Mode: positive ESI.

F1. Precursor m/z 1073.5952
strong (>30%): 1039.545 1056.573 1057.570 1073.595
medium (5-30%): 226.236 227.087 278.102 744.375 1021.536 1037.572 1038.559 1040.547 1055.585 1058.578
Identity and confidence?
Losses from the precursor: H2O to 1055.585, 2 H2O to 1037.572. Retention 4.6 min.

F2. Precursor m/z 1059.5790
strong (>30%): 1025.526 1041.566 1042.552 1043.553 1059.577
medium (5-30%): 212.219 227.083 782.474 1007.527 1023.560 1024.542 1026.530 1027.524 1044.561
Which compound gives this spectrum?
Losses from the precursor: NH3 to 1042.552, H2O to 1041.566, H2O + NH3 to 1024.542. Retention 4.5 min.

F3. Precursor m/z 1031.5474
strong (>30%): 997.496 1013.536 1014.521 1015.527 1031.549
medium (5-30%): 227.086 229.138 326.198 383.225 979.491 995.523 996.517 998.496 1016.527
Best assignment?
Losses from the precursor: NH3 to 1014.521, H2O to 1013.536, 2 H2O to 995.523. Retention 4.2 min.

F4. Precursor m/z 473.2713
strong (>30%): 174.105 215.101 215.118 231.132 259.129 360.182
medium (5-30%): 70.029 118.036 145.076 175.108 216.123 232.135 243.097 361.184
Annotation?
Small ions: 145.076 C9H9N2+, 70.029 C3H4NO+. Retention 3.6 min.

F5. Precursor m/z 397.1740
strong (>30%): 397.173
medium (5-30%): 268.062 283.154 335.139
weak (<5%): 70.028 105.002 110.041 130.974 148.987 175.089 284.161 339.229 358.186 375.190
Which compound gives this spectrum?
Tentative composition C20H26N2NaO5+. A better scan would help confirm this. Retention 4.6 min.

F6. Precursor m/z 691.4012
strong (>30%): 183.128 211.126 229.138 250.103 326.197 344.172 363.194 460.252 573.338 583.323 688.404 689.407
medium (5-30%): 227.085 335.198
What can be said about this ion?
No confident match or formula. Retention 3.8 min.

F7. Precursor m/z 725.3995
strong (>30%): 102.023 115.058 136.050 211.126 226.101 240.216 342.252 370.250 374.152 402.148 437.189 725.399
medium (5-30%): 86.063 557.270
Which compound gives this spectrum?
No confident match or formula. Retention 4.5 min.

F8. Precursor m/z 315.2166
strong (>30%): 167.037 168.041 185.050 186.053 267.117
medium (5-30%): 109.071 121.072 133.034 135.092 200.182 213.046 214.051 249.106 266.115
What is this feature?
Small ions: 135.092 C8H11N2+. Retention 4.4 min.

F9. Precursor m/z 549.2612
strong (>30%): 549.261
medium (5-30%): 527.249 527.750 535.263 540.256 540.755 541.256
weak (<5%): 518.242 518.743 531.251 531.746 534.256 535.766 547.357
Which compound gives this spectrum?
Losses from the precursor: H2O to 531.251. Retention 4.4 min.

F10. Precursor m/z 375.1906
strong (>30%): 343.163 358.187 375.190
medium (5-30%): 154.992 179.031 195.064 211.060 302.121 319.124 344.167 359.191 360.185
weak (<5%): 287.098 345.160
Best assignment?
Tentative composition C20H27N2O5+. Another ion of the same compound would help confirm this. Retention 4.6 min.

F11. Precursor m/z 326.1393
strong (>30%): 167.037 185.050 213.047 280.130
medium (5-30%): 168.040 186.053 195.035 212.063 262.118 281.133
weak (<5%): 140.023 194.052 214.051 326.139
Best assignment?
Likely formula C19H19NO4 ([M+H]+, ion C19H20NO4+). Much of the strong signal is not assigned to this ion. Retention 4.6 min.

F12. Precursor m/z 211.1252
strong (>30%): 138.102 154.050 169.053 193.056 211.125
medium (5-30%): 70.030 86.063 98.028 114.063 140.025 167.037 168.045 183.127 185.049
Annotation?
No annotation. Retention 4.0 min.

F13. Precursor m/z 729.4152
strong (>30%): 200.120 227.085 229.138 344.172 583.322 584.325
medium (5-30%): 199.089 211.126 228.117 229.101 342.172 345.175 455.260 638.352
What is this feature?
Losses from the precursor: C3H9NO2 to 638.352. Retention 3.8 min.

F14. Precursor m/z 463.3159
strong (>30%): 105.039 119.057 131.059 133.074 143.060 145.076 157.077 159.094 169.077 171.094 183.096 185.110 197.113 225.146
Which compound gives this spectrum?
Small ions: 145.076 C9H9N2+, 143.060 C9H7N2+. Retention 4.7 min.

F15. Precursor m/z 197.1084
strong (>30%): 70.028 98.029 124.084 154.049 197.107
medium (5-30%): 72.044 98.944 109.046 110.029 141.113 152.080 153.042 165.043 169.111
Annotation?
Unknown. Retention 4.5 min.

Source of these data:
Organism or sample type: Roseomonas sp.
Acquired on: impact HD
Run details: setting: human skin isolate; material: culture extract of skin isolate; extract: SPE HLB, 100% MeOH elution; medium: TSB
Title: Human Skin Microbiome Isolates
